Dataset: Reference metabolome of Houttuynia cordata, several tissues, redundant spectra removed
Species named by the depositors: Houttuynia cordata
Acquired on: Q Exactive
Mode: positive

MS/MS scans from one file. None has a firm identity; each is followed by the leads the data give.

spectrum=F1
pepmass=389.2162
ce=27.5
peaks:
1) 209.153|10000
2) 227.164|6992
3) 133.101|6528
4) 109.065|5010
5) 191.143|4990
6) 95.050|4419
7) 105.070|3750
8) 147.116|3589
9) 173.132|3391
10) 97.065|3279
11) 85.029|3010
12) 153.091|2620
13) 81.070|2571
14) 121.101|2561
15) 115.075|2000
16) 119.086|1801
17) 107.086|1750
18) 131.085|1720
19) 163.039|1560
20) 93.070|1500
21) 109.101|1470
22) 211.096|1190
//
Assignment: Neutral losses: C6H10O5 to 227.164, C6H12O6 to 209.153. Small ions: 173.132 C13H17+, 147.116 C11H15+, 133.101 C10H13+, 131.085 C10H11+, 121.101 C9H13+, 119.086 C9H11+, 115.075 C6H11O2+, 109.101 C8H13+, 109.065 C7H9O+, 107.086 C8H11+, 105.070 C8H9+, 97.065 C6H9O+, 95.050 C6H7O+, 93.070 C7H9+, 85.029 C4H5O2+, 81.070 C6H9+.

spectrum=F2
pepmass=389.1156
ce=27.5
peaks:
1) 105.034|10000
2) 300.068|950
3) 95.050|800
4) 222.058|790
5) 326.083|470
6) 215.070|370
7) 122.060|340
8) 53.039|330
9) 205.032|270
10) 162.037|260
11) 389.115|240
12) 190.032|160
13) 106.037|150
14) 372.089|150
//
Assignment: Likely formula C19H20N2O5S ([M+H]+, ion C19H21N2O5S+).
Peak formulas, by exact mass: 95.050: C6H7O+ | 105.034: C7H5O+ | 222.058: C11H12NO2S+ | 300.068: C16H14NO3S+ loss of C3H7NO2 | 389.115: precursor

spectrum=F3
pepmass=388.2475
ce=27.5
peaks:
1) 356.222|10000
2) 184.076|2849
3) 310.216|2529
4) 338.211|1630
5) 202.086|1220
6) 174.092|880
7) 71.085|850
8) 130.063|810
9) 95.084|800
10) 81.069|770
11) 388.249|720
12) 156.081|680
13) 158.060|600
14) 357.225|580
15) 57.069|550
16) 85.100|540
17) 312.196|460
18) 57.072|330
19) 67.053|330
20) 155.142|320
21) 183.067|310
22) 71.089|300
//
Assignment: Likely formula C23H33NO4 ([M+H]+, ion C23H34NO4+).
Peak formulas, by exact mass: 57.069: C4H9+ | 71.085: C5H11+ | 156.081: C11H10N+ | 158.060: C10H8NO+ | 174.092: C11H12NO+ | 184.076: C12H10NO+ | 202.086: C12H12NO2+ | 310.216: C21H28NO+ loss of C2H6O3 | 312.196: C20H26NO2+ loss of C3H8O2 | 338.211: C22H28NO2+ loss of CH6O2 | 356.222: C22H30NO3+ loss of CH4O | 388.249: precursor

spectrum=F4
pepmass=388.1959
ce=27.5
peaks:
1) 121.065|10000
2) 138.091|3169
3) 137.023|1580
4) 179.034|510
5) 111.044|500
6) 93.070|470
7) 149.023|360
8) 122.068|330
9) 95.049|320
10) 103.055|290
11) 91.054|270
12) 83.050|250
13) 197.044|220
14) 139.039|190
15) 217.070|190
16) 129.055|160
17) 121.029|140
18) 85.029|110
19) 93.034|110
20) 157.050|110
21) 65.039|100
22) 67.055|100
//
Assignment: Best ion formula, uncertain: C18H30NO8+.
Peak formulas, by exact mass: 93.070: C7H9+ | 111.044: C6H7O2+ | 121.065: C8H9O+ | 137.023: C7H5O3+ | 138.091: C8H12NO+ | 179.034: C9H7O4+

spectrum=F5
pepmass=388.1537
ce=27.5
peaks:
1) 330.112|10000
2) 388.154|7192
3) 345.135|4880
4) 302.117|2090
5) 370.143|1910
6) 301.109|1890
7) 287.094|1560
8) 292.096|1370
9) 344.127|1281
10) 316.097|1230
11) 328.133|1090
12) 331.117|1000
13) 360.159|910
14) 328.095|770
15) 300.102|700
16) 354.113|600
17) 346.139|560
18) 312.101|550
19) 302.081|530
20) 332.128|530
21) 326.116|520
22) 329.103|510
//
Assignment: Best ion formula, uncertain: C24H22NO4+.
Peak formulas, by exact mass: 287.094: C19H13NO2+• | 292.096: C18H14NO3+ loss of C6H8O | 300.102: C20H14NO2+ loss of C4H8O2 | 302.081: C19H12NO3+ loss of C5H10O | 316.097: C20H14NO3+ loss of C4H8O | 328.133: C22H18NO2+ loss of C2H4O2 | 330.112: C21H16NO3+ loss of C3H6O | 332.128: C21H18NO3+ loss of C3H4O | 344.127: C22H18NO3+ loss of C2H4O | 345.135: C22H19NO3+• | 354.113: C23H16NO3+ loss of CH6O | 360.159: C23H22NO3+ loss of CO | 370.143: C24H20NO3+ loss of H2O | 388.154: precursor
Chance of each structure: N-(2,4-dimethoxyphenyl)-2-(4-methoxyphenyl)chromen-4-imine, COc1ccc(-c2cc(=Nc3ccc(OC)cc3OC)c3ccccc3o2)cc1 as [M+H]+: 0.12 | COc1cc(C=C2CCCc3c2nc2ccccc2c3C(=O)O)cc(OC)c1OC as [M+H-H2O]+: 0.05 | N-(2,5-dimethoxyphenyl)-2-(4-methoxyphenyl)chromen-4-imine, COc1ccc(-c2cc(=Nc3cc(OC)ccc3OC)c3ccccc3o2)cc1 as [M+H]+: 0.05 | N-(3,5-dimethoxyphenyl)-2-(4-methoxyphenyl)chromen-4-imine, COc1ccc(-c2cc(=Nc3cc(OC)cc(OC)c3)c3ccccc3o2)cc1 as [M+H]+: 0.04 | other: 0.74

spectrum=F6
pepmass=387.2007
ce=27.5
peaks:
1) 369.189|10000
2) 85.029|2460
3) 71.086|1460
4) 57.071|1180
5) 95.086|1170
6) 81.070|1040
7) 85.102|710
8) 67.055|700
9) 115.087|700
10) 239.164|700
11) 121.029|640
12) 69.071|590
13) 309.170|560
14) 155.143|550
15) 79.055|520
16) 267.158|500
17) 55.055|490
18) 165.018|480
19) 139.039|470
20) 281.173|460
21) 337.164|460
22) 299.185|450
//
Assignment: Best ion formula, uncertain: C19H31O8+.

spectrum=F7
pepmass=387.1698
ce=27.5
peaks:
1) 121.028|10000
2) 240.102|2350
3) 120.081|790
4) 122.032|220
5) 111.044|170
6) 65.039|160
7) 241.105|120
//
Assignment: Tentative formulas, best first: C24H23N2O3+ (89% of fragment height). The first would be C24H22N2O3 as [M+H]+. Assuming C24H23N2O3+: fragments: 240.102 C15H14NO2+, 121.028 C7H5O2+, 120.081 C8H10N+.

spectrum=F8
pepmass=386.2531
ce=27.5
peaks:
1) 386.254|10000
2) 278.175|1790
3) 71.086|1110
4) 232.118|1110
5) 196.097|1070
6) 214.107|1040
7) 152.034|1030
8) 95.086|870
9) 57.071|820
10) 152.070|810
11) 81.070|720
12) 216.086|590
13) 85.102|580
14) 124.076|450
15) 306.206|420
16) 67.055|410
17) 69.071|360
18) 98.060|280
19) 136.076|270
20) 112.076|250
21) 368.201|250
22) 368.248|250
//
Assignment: Best ion formula, uncertain: C20H36NO6+.
Peak formulas, by exact mass: 57.071: C4H9+ | 67.055: C5H7+ | 69.071: C5H9+ | 71.086: C5H11+ | 81.070: C6H9+ | 85.102: C6H13+ | 95.086: C7H11+ | 98.060: C5H8NO+ | 112.076: C6H10NO+ | 124.076: C7H10NO+ | 136.076: C8H10NO+ | 152.034: C7H6NO3+ | 152.070: C8H10NO2+ | 196.097: C10H14NO3+ | 214.107: C10H16NO4+ | 216.086: C9H14NO5+ | 232.118: C10H18NO5+ | 306.206: C18H28NO3+ loss of C2H8O3 | 386.254: precursor

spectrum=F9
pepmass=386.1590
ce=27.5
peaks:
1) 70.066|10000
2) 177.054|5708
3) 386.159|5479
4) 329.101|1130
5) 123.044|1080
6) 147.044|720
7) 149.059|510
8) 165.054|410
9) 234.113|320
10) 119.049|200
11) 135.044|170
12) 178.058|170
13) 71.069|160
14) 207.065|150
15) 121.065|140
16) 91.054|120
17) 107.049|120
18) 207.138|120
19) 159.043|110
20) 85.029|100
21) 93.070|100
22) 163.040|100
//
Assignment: Tentative formulas, best first: C21H24NO6+ (92% of fragment height). Assuming C21H24NO6+: fragment formulas: 329.101 C18H17O6+, 177.054 C10H9O3+, 165.054 C9H9O3+, 149.059 C9H9O2+, 147.044 C9H7O2+, 123.044 C7H7O2+, 70.066 C4H8N+.

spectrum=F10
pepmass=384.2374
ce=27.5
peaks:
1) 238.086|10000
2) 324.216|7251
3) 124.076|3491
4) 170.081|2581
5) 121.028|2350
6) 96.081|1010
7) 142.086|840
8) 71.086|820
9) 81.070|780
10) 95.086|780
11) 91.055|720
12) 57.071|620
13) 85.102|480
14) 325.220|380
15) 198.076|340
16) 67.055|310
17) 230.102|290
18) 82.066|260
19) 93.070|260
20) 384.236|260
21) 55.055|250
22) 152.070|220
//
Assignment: Best ion formula, uncertain: C20H34NO6+.
Peak formulas, by exact mass: 57.071: C4H9+ | 71.086: C5H11+ | 81.070: C6H9+ | 85.102: C6H13+ | 91.055: C7H7+ | 95.086: C7H11+ | 96.081: C6H10N+ | 121.028: C7H5O2+ | 124.076: C7H10NO+ | 142.086: C7H12NO2+ | 170.081: C8H12NO3+ | 324.216: C18H30NO4+ loss of C2H4O2 | 384.236: precursor

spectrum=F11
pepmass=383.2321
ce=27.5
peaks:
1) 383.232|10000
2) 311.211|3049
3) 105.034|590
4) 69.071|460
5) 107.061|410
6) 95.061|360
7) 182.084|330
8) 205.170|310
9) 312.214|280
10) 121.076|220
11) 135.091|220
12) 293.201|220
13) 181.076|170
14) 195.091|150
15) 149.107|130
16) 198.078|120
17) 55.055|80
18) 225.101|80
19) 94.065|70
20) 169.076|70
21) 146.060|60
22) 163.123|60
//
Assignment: Best ion formula, uncertain: C23H31N2O3+.
Peak formulas, by exact mass: 69.071: C5H9+ | 95.061: C5H7N2+ | 105.034: C7H5O+ | 107.061: C6H7N2+ | 121.076: C7H9N2+ | 135.091: C8H11N2+ | 149.107: C9H13N2+ | 181.076: C12H9N2+ | 182.084: C12H10N2+• | 195.091: C13H11N2+ | 205.170: C13H21N2+ | 293.201: C20H25N2+ loss of C3H6O3 | 311.211: C20H27N2O+ loss of C3H4O2 | 383.232: precursor

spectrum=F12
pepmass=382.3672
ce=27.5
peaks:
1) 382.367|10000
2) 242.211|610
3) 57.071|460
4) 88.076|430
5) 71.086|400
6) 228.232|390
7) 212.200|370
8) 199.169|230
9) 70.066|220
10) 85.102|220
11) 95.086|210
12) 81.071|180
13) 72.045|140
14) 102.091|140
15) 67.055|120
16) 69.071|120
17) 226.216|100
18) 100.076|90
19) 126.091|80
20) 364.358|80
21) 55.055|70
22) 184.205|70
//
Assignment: Best ion formula, uncertain: C24H48NO2+.
Peak formulas, by exact mass: 55.055: C4H7+ | 57.071: C4H9+ | 67.055: C5H7+ | 69.071: C5H9+ | 70.066: C4H8N+ | 71.086: C5H11+ | 72.045: C3H6NO+ | 81.071: C6H9+ | 85.102: C6H13+ | 88.076: C4H10NO+ | 95.086: C7H11+ | 100.076: C5H10NO+ | 102.091: C5H12NO+ | 126.091: C7H12NO+ | 199.169: C12H23O2+ | 212.200: C13H26NO+ | 226.216: C14H28NO+ | 228.232: C14H30NO+ | 242.211: C14H28NO2+ | 364.358: C24H46NO+ loss of H2O | 382.367: precursor

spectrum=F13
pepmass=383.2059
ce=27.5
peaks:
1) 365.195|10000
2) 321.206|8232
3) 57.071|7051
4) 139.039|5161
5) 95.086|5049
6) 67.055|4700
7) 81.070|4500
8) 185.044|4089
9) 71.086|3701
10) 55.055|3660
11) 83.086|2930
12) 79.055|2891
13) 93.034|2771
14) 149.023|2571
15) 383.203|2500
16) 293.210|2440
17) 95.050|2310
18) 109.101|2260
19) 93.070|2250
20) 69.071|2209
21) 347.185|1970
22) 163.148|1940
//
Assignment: Likely formula C20H30O7 ([M+H]+, ion C20H31O7+).
Peak formulas, by exact mass: 55.055: C4H7+ | 57.071: C4H9+ | 67.055: C5H7+ | 69.071: C5H9+ | 71.086: C5H11+ | 79.055: C6H7+ | 81.070: C6H9+ | 83.086: C6H11+ | 93.034: C6H5O+ | 93.070: C7H9+ | 95.050: C6H7O+ | 95.086: C7H11+ | 109.101: C8H13+ | 139.039: C7H7O3+ | 149.023: C8H5O3+ | 163.148: C12H19+ | 185.044: C8H9O5+ | 293.210: C18H29O3+ loss of C2H2O4 | 321.206: C19H29O4+ loss of CH2O3 | 347.185: C20H27O5+ loss of 2 H2O | 365.195: C20H29O6+ loss of H2O | 383.203: precursor

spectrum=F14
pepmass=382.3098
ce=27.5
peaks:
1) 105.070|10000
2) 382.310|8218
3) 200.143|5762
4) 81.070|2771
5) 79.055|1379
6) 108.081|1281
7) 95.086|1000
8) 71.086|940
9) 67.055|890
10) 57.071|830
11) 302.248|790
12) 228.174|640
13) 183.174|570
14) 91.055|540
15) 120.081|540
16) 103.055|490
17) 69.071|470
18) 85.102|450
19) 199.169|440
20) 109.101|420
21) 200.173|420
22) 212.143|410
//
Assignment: Best ion formula, uncertain: C26H40NO+.
Peak formulas, by exact mass: 57.071: C4H9+ | 67.055: C5H7+ | 69.071: C5H9+ | 71.086: C5H11+ | 79.055: C6H7+ | 81.070: C6H9+ | 85.102: C6H13+ | 91.055: C7H7+ | 95.086: C7H11+ | 103.055: C8H7+ | 105.070: C8H9+ | 108.081: C7H10N+ | 109.101: C8H13+ | 120.081: C8H10N+ | 183.174: C12H23O+ | 200.143: C14H18N+ | 212.143: C15H18N+ | 228.174: C16H22N+ | 302.248: C20H32NO+ loss of C6H8 | 382.310: precursor

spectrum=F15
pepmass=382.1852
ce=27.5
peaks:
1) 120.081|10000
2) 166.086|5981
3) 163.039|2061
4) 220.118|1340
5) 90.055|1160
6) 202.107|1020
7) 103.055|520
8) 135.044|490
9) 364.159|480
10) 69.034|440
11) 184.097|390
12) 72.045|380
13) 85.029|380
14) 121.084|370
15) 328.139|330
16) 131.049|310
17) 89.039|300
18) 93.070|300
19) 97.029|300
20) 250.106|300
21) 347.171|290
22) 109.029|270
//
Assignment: Likely formula C19H27NO7 ([M+H]+, ion C19H28NO7+).
Peak formulas, by exact mass: 69.034: C4H5O+ | 90.055: C3H8NO2+ | 103.055: C8H7+ | 120.081: C8H10N+ | 135.044: C8H7O2+ | 163.039: C9H7O3+ | 166.086: C9H12NO2+ | 202.107: C9H16NO4+ | 220.118: C9H18NO5+

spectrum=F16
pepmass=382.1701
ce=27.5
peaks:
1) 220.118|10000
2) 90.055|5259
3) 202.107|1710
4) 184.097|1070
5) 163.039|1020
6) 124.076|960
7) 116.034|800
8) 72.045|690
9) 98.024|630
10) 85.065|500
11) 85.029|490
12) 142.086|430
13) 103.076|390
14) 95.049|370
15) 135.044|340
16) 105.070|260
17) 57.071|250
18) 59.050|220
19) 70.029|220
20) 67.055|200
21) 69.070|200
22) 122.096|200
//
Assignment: [M+H]+ of C15H27NO10; a weak lead is CC(C)(COC1OC(CO)C(O)C(O)C1O)C(O)C(=O)NCCC(=O)O or something close to it. Likely class: Fatty Acyls.
Peak formulas, by exact mass: 72.045: C3H6NO+ | 85.029: C4H5O2+ | 85.065: C5H9O+ | 90.055: C3H8NO2+ | 98.024: C4H4NO2+ | 116.034: C4H6NO3+ | 124.076: C7H10NO+ | 142.086: C7H12NO2+ | 163.039: C9H7O3+ | 184.097: C9H14NO3+ | 202.107: C9H16NO4+ | 220.118: C9H18NO5+
Chance of each structure for C15H27NO10 [M+H]+: CC(C)(COC1OC(CO)C(O)C(O)C1O)C(O)C(=O)NCCC(=O)O: 0.23 | other: 0.77

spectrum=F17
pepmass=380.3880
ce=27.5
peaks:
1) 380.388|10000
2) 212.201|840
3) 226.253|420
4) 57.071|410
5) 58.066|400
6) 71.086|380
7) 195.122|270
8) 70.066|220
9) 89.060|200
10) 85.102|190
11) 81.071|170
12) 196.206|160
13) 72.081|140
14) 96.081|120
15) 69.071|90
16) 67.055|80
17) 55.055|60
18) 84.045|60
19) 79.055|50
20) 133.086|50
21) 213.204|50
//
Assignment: Best ion formula, uncertain: C25H50NO+.
Peak formulas, by exact mass: 55.055: C4H7+ | 57.071: C4H9+ | 58.066: C3H8N+ | 67.055: C5H7+ | 69.071: C5H9+ | 70.066: C4H8N+ | 71.086: C5H11+ | 72.081: C4H10N+ | 79.055: C6H7+ | 81.071: C6H9+ | 84.045: C4H6NO+ | 85.102: C6H13+ | 96.081: C6H10N+ | 196.206: C13H26N+ | 212.201: C13H26NO+ | 226.253: C15H32N+ | 380.388: precursor

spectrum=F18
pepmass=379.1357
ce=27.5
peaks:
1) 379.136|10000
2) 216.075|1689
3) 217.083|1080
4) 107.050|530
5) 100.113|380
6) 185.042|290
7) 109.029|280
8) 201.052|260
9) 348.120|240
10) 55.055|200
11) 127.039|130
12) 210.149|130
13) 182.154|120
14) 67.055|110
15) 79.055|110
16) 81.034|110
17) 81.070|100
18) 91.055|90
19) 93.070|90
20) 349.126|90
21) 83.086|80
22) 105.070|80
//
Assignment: [M+Na]+ of C17H24O8; a weak lead is Acantrifoside E, CC=Cc1cc(OC)c(OC2OC(CO)C(O)C(O)C2O)c(OC)c1 or something close to it.
Peak formulas, by exact mass: 55.055: C4H7+ | 67.055: C5H7+ | 79.055: C6H7+ | 81.034: C5H5O+ | 81.070: C6H9+ | 83.086: C6H11+ | 91.055: C7H7+ | 93.070: C7H9+ | 105.070: C8H9+ | 107.050: C7H7O+ | 109.029: C6H5O2+ | 127.039: C6H7O3+ | 185.042: C6H10NaO5+ | 201.052: C10H10NaO3+ | 216.075: C11H13NaO3+• | 217.083: C11H14NaO3+ | 379.136: precursor

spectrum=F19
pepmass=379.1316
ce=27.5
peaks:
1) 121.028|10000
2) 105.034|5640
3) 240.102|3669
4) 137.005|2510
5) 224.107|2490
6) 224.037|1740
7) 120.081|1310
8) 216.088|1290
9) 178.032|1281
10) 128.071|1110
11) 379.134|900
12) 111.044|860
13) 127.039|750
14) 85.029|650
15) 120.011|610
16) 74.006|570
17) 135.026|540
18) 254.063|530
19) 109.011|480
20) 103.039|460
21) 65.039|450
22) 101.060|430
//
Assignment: Likely formula C18H22N2O5S ([M+H]+, ion C18H23N2O5S+).
Peak formulas, by exact mass: 65.039: C5H5+ | 74.006: C2H4NS+ | 85.029: C4H5O2+ | 101.060: C5H9O2+ | 103.039: C4H7O3+ | 105.034: C7H5O+ | 109.011: C6H5S+ | 111.044: C6H7O2+ | 120.011: C3H6NO2S+ | 120.081: C8H10N+ | 121.028: C7H5O2+ | 127.039: C6H7O3+ | 128.071: C6H10NO2+ | 135.026: C8H7S+ | 137.005: C7H5OS+ | 178.032: C9H8NOS+ | 216.088: C9H14NO5+ | 224.037: C10H10NO3S+ | 224.107: C15H14NO+ | 240.102: C15H14NO2+ | 254.063: C15H12NOS+ | 379.134: precursor

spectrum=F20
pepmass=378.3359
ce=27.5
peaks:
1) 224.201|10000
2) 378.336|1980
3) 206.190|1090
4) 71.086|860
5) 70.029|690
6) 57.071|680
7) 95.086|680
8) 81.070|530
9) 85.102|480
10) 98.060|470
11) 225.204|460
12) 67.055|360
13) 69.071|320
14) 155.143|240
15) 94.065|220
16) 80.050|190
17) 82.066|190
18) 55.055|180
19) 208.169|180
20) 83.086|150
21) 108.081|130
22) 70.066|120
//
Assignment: Tentative formulas, best first: C24H44NO2+ (87% of fragment height). The first would be C24H43NO2 as [M+H]+. Assuming C24H44NO2+: peaks explained: 224.201 C14H26NO+, 206.190 C14H24N+, 98.060 C5H8NO+, 95.086 C7H11+, 85.102 C6H13+, 81.070 C6H9+, 71.086 C5H11+, 70.029 C3H4NO+, 57.071 C4H9+.

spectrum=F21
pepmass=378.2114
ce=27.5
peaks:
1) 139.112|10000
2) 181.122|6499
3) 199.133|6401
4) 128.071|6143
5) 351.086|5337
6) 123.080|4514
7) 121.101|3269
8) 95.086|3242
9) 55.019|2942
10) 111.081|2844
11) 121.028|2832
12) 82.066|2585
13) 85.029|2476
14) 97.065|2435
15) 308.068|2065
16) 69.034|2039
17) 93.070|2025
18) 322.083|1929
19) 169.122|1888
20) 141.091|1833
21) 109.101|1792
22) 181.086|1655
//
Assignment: Best ion formula, uncertain: C17H32NO8+.
Peak formulas, by exact mass: 55.019: C3H3O+ | 69.034: C4H5O+ | 85.029: C4H5O2+ | 93.070: C7H9+ | 95.086: C7H11+ | 97.065: C6H9O+ | 109.101: C8H13+ | 111.081: C7H11O+ | 121.028: C7H5O2+ | 121.101: C9H13+ | 123.080: C8H11O+ | 139.112: C9H15O+ | 141.091: C8H13O2+ | 169.122: C10H17O2+ | 181.086: C10H13O3+ | 181.122: C11H17O2+ | 199.133: C11H19O3+

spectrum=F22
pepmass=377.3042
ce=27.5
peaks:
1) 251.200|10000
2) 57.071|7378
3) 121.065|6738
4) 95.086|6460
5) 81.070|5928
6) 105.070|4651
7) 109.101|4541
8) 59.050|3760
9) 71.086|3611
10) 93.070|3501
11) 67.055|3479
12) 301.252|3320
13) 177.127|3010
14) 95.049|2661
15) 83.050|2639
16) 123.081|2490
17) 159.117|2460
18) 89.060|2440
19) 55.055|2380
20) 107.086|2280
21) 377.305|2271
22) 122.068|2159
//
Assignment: Likely formula C24H40O3 ([M+H]+, ion C24H41O3+).
Peak formulas, by exact mass: 55.055: C4H7+ | 57.071: C4H9+ | 59.050: C3H7O+ | 67.055: C5H7+ | 71.086: C5H11+ | 81.070: C6H9+ | 83.050: C5H7O+ | 93.070: C7H9+ | 95.049: C6H7O+ | 95.086: C7H11+ | 105.070: C8H9+ | 107.086: C8H11+ | 109.101: C8H13+ | 121.065: C8H9O+ | 123.081: C8H11O+ | 159.117: C12H15+ | 177.127: C12H17O+ | 251.200: C16H27O2+ | 301.252: C21H33O+ loss of C3H8O2 | 377.305: precursor
